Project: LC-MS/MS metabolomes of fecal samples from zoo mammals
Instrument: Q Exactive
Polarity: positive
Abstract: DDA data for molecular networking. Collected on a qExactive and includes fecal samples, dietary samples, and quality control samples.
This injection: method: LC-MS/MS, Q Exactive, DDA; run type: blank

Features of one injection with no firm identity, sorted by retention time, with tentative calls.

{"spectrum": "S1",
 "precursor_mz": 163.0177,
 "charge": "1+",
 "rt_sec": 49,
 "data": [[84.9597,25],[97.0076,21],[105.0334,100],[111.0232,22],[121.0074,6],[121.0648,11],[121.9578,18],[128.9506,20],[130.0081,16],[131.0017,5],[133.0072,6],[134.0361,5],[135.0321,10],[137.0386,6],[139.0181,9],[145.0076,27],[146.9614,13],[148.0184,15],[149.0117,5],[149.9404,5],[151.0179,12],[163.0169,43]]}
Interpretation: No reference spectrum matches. No formula scored well. Precursor loses H2O to 145.0076.

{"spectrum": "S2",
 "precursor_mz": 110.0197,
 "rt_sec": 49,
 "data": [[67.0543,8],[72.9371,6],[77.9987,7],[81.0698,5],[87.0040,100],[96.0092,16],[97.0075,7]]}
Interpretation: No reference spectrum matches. No formula scored well.

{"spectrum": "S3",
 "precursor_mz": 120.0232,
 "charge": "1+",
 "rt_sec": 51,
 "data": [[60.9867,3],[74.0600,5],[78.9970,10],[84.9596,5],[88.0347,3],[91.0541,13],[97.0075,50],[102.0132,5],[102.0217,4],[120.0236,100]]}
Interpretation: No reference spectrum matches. No formula scored well.

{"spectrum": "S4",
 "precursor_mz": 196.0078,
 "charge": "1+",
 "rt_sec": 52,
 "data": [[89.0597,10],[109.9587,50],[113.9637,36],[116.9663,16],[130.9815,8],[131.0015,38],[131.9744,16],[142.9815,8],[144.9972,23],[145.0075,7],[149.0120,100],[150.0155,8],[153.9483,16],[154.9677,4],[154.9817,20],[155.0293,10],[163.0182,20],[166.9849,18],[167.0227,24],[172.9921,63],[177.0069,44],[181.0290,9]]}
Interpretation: Likely chromium adduct ion: CrC9H8N2+.

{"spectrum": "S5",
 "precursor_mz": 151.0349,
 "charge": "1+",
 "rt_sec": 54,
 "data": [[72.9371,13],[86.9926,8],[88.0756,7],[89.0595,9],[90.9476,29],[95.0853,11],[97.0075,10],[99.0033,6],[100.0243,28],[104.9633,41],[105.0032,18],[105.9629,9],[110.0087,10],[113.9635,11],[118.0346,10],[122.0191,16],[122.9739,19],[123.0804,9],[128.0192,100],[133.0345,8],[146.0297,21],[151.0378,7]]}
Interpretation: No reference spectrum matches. No formula scored well.

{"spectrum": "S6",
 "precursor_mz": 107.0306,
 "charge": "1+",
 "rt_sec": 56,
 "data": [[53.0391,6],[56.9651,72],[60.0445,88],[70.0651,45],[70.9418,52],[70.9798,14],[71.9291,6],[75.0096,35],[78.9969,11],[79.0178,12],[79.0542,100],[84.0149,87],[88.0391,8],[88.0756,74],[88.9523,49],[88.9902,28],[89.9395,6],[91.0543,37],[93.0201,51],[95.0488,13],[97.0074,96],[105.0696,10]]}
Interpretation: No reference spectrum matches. No formula scored well.

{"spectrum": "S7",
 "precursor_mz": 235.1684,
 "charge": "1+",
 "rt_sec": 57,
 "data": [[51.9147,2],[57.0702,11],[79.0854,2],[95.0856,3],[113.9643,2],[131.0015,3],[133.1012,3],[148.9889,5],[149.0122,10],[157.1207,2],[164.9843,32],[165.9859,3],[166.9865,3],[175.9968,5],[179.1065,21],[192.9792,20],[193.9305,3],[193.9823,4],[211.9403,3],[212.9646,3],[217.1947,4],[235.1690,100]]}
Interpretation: Fragment formulas: 179.1065 C11H15O2+, 133.1012 C10H13+, 95.0856 C7H11+, 57.0702 C4H9+. Likely formula C15H22O2 ([M+H]+, ion C15H23O2+).

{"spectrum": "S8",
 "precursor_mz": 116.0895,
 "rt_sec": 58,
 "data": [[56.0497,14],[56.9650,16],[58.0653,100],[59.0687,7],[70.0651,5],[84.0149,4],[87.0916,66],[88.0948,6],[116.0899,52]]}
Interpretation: [M+H]+ of C5H10N2O; best candidate, uncertain: 1,3-Dimethyl-2-imidazolidinone, CN1CCN(C)C1=O. The selected precursor is its M+1 isotope peak.
